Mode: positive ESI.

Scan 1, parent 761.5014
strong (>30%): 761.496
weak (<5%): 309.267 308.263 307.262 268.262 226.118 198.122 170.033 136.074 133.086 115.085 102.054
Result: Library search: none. Formula: undetermined. Fragments with one fitting formula: 115.085 C5H11N2O+, 102.054 C4H8NO2+. It comes off at 6.4 min.

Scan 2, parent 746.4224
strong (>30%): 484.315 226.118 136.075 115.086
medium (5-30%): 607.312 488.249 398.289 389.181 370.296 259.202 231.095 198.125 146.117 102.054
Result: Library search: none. Formula: undetermined. Fragments with one fitting formula: 115.086 C5H11N2O+, 102.054 C4H8NO2+. It comes off at 6.0 min.

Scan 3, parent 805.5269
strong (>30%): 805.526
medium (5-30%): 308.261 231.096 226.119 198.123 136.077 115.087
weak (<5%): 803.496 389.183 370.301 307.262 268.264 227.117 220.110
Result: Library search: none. Formula: undetermined. Fragments with one fitting formula: 136.077 C8H10NO+, 115.087 C5H11N2O+. Possible markers: 136.077 (tyrosine immonium). It comes off at 6.4 min.

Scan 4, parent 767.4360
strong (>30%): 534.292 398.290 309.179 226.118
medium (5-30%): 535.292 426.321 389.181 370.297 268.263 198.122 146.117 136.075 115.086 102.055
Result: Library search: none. Formula: undetermined. Fragments with one fitting formula: 115.086 C5H11N2O+, 102.055 C4H8NO2+. It comes off at 6.3 min.

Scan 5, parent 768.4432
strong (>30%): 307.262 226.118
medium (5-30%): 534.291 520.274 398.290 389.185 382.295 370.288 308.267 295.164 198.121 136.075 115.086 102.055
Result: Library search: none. Formula: undetermined. Fragments with one fitting formula: 115.086 C5H11N2O+, 102.055 C4H8NO2+. It comes off at 6.3 min.

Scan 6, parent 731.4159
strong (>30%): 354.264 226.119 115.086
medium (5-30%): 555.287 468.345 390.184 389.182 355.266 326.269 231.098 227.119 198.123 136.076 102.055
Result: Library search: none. Formula: undetermined. Fragments with one fitting formula: 115.086 C5H11N2O+, 102.055 C4H8NO2+. It comes off at 5.8 min.

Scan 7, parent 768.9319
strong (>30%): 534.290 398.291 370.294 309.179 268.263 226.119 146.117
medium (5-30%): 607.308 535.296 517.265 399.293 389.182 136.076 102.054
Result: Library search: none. Formula: undetermined. Fragments with one fitting formula: 102.054 C4H8NO2+. It comes off at 6.2 min.

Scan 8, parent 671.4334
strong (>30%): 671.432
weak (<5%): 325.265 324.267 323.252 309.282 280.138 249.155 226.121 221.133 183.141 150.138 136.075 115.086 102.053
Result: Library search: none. Formula: undetermined. Fragments with one fitting formula: 115.086 C5H11N2O+. It comes off at 6.5 min.

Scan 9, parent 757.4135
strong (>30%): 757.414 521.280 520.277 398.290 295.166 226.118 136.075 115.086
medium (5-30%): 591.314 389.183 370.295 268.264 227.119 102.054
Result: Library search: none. Formula: undetermined. Fragments with one fitting formula: 115.086 C5H11N2O+, 102.054 C4H8NO2+. It comes off at 5.8 min.

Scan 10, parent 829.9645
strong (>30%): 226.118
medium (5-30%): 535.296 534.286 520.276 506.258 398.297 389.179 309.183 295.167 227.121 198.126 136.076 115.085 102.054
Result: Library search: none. Formula: undetermined. Fragments with one fitting formula: 115.085 C5H11N2O+, 102.054 C4H8NO2+. It comes off at 6.3 min.

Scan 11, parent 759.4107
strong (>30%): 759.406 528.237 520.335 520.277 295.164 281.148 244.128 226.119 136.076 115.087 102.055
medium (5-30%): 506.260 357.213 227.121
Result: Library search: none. Formula: undetermined. Fragments with one fitting formula: 115.087 C5H11N2O+, 102.055 C4H8NO2+. It comes off at 5.3 min.

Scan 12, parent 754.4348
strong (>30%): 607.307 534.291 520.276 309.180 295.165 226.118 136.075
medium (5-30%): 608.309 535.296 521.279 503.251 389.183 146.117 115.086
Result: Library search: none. Formula: undetermined. Fragments with one fitting formula: 115.086 C5H11N2O+. It comes off at 5.8 min.

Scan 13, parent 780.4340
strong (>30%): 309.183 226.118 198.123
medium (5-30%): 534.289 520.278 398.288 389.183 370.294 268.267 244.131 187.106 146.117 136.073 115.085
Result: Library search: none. Formula: undetermined. Fragments with one fitting formula: 115.085 C5H11N2O+. It comes off at 5.8 min.

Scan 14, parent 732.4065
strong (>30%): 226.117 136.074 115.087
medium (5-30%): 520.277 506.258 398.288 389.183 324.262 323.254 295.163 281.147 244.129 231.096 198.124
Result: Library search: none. Formula: undetermined. Fragments with one fitting formula: 115.087 C5H11N2O+. It comes off at 5.6 min.

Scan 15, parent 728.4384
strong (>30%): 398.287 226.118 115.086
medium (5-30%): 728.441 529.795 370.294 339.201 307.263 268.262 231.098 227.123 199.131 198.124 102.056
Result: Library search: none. Formula: undetermined. Fragments with one fitting formula: 115.086 C5H11N2O+, 102.056 C4H8NO2+. It comes off at 6.5 min.

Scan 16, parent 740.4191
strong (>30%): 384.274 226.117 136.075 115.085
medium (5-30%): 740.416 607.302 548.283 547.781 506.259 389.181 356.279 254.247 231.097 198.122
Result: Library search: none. Formula: undetermined. Fragments with one fitting formula: 115.085 C5H11N2O+. It comes off at 5.6 min.

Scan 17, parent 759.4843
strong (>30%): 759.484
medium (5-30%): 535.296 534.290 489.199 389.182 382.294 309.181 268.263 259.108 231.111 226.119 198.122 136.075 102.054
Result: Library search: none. Formula: undetermined. Fragments with one fitting formula: 102.054 C4H8NO2+. It comes off at 6.5 min.

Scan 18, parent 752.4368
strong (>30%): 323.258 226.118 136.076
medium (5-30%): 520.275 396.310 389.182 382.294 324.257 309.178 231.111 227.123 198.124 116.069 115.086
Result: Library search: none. Formula: undetermined. Fragments with one fitting formula: 136.076 C8H10NO+, 116.069 C5H10NO2+, 115.086 C5H11N2O+. Possible markers: 136.076 (tyrosine immonium). It comes off at 6.5 min.

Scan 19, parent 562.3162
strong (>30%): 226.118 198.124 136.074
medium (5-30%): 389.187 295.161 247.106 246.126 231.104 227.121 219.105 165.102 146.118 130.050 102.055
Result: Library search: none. Formula: undetermined. Fragments with one fitting formula: 146.118 C7H16NO2+, 102.055 C4H8NO2+. It comes off at 5.3 min.

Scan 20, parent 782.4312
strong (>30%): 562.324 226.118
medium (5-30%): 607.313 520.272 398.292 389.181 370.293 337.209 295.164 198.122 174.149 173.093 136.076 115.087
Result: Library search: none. Formula: undetermined. Fragments with one fitting formula: 174.149 C9H20NO2+, 115.087 C5H11N2O+. It comes off at 6.0 min.

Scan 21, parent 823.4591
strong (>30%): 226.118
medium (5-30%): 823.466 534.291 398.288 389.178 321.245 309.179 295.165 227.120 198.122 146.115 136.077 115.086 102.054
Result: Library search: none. Formula: undetermined. Fragments with one fitting formula: 115.086 C5H11N2O+, 102.054 C4H8NO2+. It comes off at 6.2 min.

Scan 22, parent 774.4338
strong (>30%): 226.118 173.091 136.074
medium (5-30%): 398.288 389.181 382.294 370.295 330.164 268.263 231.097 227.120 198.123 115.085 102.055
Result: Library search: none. Formula: undetermined. Fragments with one fitting formula: 115.085 C5H11N2O+, 102.055 C4H8NO2+. It comes off at 6.3 min.

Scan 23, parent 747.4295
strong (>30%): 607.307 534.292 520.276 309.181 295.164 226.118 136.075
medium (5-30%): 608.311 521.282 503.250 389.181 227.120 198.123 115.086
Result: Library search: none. Formula: undetermined. Fragments with one fitting formula: 115.086 C5H11N2O+. It comes off at 5.7 min.

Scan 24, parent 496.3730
strong (>30%): 115.086 [C5H11N2O+]
medium (5-30%): 226.116 [C10H16N3O3+] 208.109 102.053
Result: Best ion formula, uncertain: C27H50N3O5+. (p = 0.81). It comes off at 6.5 min.

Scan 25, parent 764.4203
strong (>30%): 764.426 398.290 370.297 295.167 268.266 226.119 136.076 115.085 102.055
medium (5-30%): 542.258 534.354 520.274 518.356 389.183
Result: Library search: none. Formula: undetermined. Fragments with one fitting formula: 115.085 C5H11N2O+, 102.055 C4H8NO2+. It comes off at 5.9 min.

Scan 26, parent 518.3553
strong (>30%): 518.354 [C27H49N3NaO5+ precursor]
medium (5-30%): 323.258 137.067 [C5H10N2NaO+]
weak (<5%): 481.263 332.686 324.259 309.282 259.222 248.097 228.100 198.160 [C10H20N3O+] 153.116 147.052 [C6H8N2NaO+] 135.084
Result: Best ion formula, uncertain: C27H49N3NaO5+. This ion alone may not settle the call. (p = 0.77). It comes off at 6.6 min.

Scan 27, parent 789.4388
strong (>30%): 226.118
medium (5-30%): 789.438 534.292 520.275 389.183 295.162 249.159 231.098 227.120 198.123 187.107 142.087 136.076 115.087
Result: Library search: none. Formula: undetermined. Fragments with one fitting formula: 142.087 C7H12NO2+, 115.087 C5H11N2O+. It comes off at 6.0 min.

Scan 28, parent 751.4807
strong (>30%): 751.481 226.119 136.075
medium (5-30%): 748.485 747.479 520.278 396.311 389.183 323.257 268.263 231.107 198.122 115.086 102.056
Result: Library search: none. Formula: undetermined. Fragments with one fitting formula: 115.086 C5H11N2O+, 102.056 C4H8NO2+. It comes off at 6.4 min.

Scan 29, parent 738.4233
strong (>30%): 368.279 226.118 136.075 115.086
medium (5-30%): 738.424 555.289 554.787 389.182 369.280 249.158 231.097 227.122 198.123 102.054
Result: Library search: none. Formula: undetermined. Fragments with one fitting formula: 115.086 C5H11N2O+, 102.054 C4H8NO2+. It comes off at 6.0 min.

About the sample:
Organism: Actinomycetes
Study: T ISH SEVEN STRAIN MODELLING
